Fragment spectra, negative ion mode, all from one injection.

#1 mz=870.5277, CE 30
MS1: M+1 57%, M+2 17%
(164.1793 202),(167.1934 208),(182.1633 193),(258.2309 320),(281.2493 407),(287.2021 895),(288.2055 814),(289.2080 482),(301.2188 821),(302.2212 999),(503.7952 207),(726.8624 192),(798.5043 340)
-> Composition C49H77NO10P-; not identified further. This scan alone may not settle the call. Some main peaks are unassigned, so the spectrum may be mixed. RT 5.9 min.

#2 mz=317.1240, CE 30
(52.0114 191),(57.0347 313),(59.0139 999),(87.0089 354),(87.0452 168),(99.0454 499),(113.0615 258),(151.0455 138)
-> Best ion formula, uncertain: C14H21O8-. The spectrum may be mixed. RT 5.9 min.
Fragment ions: m/z 113.0615 C6H9O2-; m/z 99.0454 C5H7O2-; m/z 87.0452 C4H7O2-; m/z 87.0089 C3H3O3-; m/z 59.0139 C2H3O2-; m/z 57.0347 C3H5O-

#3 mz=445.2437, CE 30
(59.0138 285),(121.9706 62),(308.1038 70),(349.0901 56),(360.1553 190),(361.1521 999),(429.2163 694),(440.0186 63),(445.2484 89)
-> Best ion formula, uncertain: C22H37O9-. This scan alone may not settle the call. The spectrum may be mixed. RT 5.9 min.

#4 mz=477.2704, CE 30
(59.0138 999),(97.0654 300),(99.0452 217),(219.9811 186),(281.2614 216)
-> Best ion formula, uncertain: C23H41O10-. Another ion of the same compound would help confirm this. The spectrum may be mixed. RT 5.9 min.
Fragment ions: m/z 99.0452 C5H7O2-; m/z 97.0654 C6H9O-; m/z 59.0138 C2H3O2-

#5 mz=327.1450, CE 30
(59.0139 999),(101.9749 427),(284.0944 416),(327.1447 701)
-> Best ion formula, uncertain: C16H23O7-. This scan alone may not settle the call. The spectrum may be mixed. RT 5.9 min.
Fragment ions: m/z 327.1447 C16H23O7- (precursor); m/z 59.0139 C2H3O2-

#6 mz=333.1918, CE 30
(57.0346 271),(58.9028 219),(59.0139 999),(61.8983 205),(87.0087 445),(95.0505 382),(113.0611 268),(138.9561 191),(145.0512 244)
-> Best ion formula, uncertain: C16H29O7-. This scan alone may not settle the call. The spectrum may be mixed. RT 5.9 min.
Fragment ions: m/z 145.0512 C6H9O4-; m/z 113.0611 C6H9O2-; m/z 95.0505 C6H7O-; m/z 87.0087 C3H3O3-; m/z 59.0139 C2H3O2-; m/z 57.0346 C3H5O-

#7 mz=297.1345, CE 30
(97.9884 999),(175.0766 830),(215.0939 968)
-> Best ion formula, uncertain: C15H21O6-. This scan alone may not settle the call. The spectrum may be mixed. RT 5.9 min.

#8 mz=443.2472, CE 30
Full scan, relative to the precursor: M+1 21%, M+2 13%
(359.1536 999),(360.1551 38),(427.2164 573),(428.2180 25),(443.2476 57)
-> Ranked ion formulas (unconfirmed): C23H39O6S- 0.78. Top candidate: [M-H]- of C23H40O6S. Assuming C23H39O6S-: assigned ions: 427.2164 C22H35O6S-, 359.1536 C17H27O6S-. RT 6.0 min.

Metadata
Sample origin: Caenorhabditis elegans
Acquired on: Thermo Orbitrap ID-X Tribrid
Material: whole worms (day 1 adults)
Method: negative mode lipidomics, C18
Medium: NGM plates with OP50, 51 mM NaCl
Time: day 1 adult
Genotype: wild type
Sample: sample source: C.Elegans tissue
Study: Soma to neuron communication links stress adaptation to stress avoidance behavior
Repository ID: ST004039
